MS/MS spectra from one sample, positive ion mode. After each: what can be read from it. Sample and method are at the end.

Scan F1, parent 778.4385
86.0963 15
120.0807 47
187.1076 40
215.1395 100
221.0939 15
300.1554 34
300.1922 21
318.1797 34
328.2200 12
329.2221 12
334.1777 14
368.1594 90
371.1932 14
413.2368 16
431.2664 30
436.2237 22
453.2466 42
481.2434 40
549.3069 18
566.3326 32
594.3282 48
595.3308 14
By mass alone: 120.0807 C8H10N+, 86.0963 C5H12N+. Commonly read as 120.0807 (phenylalanine immonium), 86.0963 (leucine or isoleucine immonium), though other structures fit. No formula scored well. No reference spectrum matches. RT = 271 s

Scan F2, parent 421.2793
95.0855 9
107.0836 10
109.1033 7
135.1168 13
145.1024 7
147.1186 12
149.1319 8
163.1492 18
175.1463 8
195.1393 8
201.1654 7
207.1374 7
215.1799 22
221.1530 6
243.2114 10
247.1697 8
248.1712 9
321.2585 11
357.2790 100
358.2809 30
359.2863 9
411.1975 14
By mass alone: 135.1168 C10H15+, 95.0855 C7H11+. No formula scored well. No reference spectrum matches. RT = 381 s

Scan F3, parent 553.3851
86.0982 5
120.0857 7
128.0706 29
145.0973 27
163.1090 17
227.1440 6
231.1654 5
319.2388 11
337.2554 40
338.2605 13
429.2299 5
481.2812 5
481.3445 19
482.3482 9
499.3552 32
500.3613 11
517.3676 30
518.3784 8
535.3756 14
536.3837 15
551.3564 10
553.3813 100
Losses from the precursor: H2O to 535.3756. By mass alone: 145.0973 C6H13N2O2+, 128.0706 C6H10NO2+. No formula scored well. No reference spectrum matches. RT = 279 s

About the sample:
Sample origin: Acinonyx jubatus
Mass spectrometer: maXis
Study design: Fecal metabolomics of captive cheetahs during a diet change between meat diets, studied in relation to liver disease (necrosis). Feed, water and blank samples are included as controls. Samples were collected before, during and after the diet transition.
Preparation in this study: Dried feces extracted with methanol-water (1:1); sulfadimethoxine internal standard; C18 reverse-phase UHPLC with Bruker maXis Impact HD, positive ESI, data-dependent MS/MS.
Time: Pre-transition
Method: C18 positive ESI maXis
Treatment: diet change to new meat diet
Health: healthy
Material: feces
Study: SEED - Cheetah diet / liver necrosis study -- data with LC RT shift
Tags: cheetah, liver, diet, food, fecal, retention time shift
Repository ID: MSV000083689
